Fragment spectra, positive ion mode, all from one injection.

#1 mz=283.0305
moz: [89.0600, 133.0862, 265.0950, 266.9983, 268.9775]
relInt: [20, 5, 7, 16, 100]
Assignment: Likely inorganic or metal-containing ion. A better scan would help confirm this. Confidence 0.78. Retention time: 144 s.

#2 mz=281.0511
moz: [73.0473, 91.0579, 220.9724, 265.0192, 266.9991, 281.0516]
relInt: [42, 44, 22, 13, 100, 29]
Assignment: Likely siloxane background ion. Confidence 0.95. Retention time: 149 s.

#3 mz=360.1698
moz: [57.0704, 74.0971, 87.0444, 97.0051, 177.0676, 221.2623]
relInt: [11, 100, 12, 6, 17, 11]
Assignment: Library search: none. No formula scored well. By mass alone: 87.0444 C4H7O2+, 57.0704 C4H9+. Retention time: 156 s.

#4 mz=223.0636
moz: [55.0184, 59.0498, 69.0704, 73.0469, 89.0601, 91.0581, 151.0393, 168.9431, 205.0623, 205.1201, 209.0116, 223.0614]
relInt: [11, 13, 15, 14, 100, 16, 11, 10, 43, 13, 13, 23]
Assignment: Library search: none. No formula scored well. By mass alone: 89.0601 C4H9O2+, 69.0704 C5H9+, 55.0184 C3H3O+. Retention time: 152 s.

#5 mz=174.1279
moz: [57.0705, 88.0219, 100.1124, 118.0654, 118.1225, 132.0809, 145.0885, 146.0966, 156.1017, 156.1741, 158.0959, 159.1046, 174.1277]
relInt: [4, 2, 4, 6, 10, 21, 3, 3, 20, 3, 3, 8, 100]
ion: ["C4H9+", null, null, "C8H8N+ loss of C4H8", null, "C9H10N+ loss of C3H6", "C10H11N+•", "C10H12N+ loss of C2H4", null, null, "C11H12N+ loss of CH4", "C11H13N+•", "precursor"]
Assignment: Tentatively 2,2,4-Trimethyl-1,2-dihydroquinoline, CC1=CC(C)(C)Nc2ccccc21 (C12H15N, [M+H]+). Confidence 0.57. Retention time: 144 s.
Ranked candidates for C12H15N [M+H]+: 2,2,4-Trimethyl-1,2-dihydroquinoline, CC1=CC(C)(C)Nc2ccccc21, p=0.57; 3-(2-methylpropyl)-1H-indole, CC(C)Cc1c[nH]c2ccccc12, p=0.07; 3-butyl-1H-indole, CCCCc1c[nH]c2ccccc12, p=0.04; none of these, p=0.32

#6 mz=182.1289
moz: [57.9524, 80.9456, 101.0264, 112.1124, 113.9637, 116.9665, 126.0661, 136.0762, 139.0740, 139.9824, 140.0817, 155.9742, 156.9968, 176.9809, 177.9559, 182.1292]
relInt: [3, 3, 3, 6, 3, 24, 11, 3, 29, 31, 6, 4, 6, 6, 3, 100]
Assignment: C9H16N3O+; most likely C9H15N3O as [M+H]+. No structure assigned. Retention time: 152 s.

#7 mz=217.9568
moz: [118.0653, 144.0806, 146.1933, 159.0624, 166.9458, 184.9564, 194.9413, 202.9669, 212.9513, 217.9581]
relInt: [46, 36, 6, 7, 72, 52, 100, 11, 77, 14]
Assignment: Likely inorganic or metal-containing ion. Confidence 0.80. Retention time: 151 s.

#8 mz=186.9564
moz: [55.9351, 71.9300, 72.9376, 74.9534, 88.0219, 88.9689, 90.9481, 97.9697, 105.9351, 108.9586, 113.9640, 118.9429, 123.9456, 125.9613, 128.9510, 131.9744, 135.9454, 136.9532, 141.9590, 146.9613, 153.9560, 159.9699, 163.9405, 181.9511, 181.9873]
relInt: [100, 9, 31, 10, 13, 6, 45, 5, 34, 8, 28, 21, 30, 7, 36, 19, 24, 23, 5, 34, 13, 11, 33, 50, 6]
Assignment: Likely inorganic or metal-containing ion. Confidence 0.80. Retention time: 146 s.

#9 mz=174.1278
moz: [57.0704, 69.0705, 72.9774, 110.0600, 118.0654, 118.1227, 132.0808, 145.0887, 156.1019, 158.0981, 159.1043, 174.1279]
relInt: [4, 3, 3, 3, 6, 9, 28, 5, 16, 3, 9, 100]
ion: ["C4H9+", "C5H9+", null, null, "C8H8N+ loss of C4H8", null, "C9H10N+ loss of C3H6", "C10H11N+•", null, null, "C11H13N+•", "precursor"]
Assignment: Tentatively 2,2,4-Trimethyl-1,2-dihydroquinoline, CC1=CC(C)(C)Nc2ccccc21 (C12H15N, [M+H]+). Confidence 0.57. Retention time: 150 s.
Ranked candidates for C12H15N [M+H]+: 2,2,4-Trimethyl-1,2-dihydroquinoline, CC1=CC(C)(C)Nc2ccccc21, p=0.57; 3-(2-methylpropyl)-1H-indole, CC(C)Cc1c[nH]c2ccccc12, p=0.07; 3-butyl-1H-indole, CCCCc1c[nH]c2ccccc12, p=0.04; none of these, p=0.32

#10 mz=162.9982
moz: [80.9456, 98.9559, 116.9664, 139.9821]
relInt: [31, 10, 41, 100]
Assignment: Likely inorganic or metal-containing ion. Confidence 0.80. Retention time: 151 s.

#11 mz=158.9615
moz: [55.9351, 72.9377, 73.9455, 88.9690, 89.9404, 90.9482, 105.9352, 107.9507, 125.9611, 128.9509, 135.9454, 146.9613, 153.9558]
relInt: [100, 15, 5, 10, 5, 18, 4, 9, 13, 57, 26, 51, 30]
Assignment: Likely inorganic or metal-containing ion. Confidence 0.80. Retention time: 145 s.

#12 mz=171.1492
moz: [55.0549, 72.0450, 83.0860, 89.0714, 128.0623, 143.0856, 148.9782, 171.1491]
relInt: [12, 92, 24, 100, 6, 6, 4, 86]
ion: ["C4H7+", "C3H6NO+ loss of C6H13N", "C6H11+ loss of C3H8N2O", "C3H9N2O+ loss of C6H10", null, null, null, "precursor"]
Assignment: C9H19N2O+; most likely C9H18N2O as [M+H]+. No structure assigned. Confidence 0.90. Retention time: 155 s.
Ranked candidates for C9H18N2O [M+H]+: 3-Cyclohexyl-1,1-dimethylurea, CN(C)C(=O)NC1CCCCC1, p=0.24; none of these, p=0.76

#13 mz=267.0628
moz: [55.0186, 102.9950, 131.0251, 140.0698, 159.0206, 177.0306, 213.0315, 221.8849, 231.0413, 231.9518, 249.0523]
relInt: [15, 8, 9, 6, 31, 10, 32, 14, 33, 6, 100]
ion: ["C3H3O+", null, null, null, "C6H8O3P+", "C6H10O4P+ loss of C3H6O3", "C9H10O4P+ loss of 3 H2O", null, "C9H12O5P+ loss of 2 H2O", null, "C9H14O6P+ loss of H2O"]
Assignment: Tentatively 3-[bis(2-carboxyethyl)phosphoryl]propanoic acid, O=C(O)CCP(=O)(CCC(=O)O)CCC(=O)O (C9H15O7P, [M+H]+). Confidence 0.55. Retention time: 151 s.
Ranked candidates for C9H15O7P [M+H]+: 3-[bis(2-carboxyethyl)phosphoryl]propanoic acid, O=C(O)CCP(=O)(CCC(=O)O)CCC(=O)O, p=0.55; none of these, p=0.45

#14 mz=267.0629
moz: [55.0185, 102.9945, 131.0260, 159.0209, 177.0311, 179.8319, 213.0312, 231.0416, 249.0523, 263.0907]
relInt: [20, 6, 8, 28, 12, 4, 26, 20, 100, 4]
ion: ["C3H3O+", null, null, "C6H8O3P+", "C6H10O4P+ loss of C3H6O3", null, "C9H10O4P+ loss of 3 H2O", "C9H12O5P+ loss of 2 H2O", "C9H14O6P+ loss of H2O", null]
Assignment: Tentatively 3-[bis(2-carboxyethyl)phosphoryl]propanoic acid, O=C(O)CCP(=O)(CCC(=O)O)CCC(=O)O (C9H15O7P, [M+H]+). Class: Carboxylic acids and derivatives. Confidence 0.55. Retention time: 145 s.
Ranked candidates for C9H15O7P [M+H]+: 3-[bis(2-carboxyethyl)phosphoryl]propanoic acid, O=C(O)CCP(=O)(CCC(=O)O)CCC(=O)O, p=0.55; none of these, p=0.45

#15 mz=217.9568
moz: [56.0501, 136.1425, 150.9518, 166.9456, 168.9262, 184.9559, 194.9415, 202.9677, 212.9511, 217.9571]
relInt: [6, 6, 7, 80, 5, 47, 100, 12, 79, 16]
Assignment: Likely inorganic or metal-containing ion. Confidence 0.80. Retention time: 142 s.

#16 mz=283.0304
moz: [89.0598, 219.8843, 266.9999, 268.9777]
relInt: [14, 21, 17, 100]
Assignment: Likely inorganic or metal-containing ion. A better scan would help confirm this. Confidence 0.78. Retention time: 149 s.

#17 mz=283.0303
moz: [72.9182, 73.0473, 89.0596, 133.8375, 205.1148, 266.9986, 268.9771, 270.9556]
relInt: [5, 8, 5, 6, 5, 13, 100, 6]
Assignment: Likely inorganic or metal-containing ion. Confidence 0.80. Retention time: 156 s.

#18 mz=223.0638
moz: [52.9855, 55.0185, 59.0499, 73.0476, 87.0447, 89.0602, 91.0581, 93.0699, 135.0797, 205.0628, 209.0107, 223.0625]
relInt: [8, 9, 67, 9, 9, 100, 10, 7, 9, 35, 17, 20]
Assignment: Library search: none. No formula scored well. By mass alone: 93.0699 C7H9+, 89.0602 C4H9O2+. Retention time: 147 s.

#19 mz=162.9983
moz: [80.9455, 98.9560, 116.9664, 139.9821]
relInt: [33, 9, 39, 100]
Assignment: Likely inorganic or metal-containing ion. Confidence 0.80. Retention time: 146 s.

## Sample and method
Source given for the study: environmental samples
MS platform: Q Exactive HF
Preparation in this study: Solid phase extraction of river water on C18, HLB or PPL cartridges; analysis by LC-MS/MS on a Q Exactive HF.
Material: river water dissolved organic matter
Extract: C18 solid phase extraction
Dataset: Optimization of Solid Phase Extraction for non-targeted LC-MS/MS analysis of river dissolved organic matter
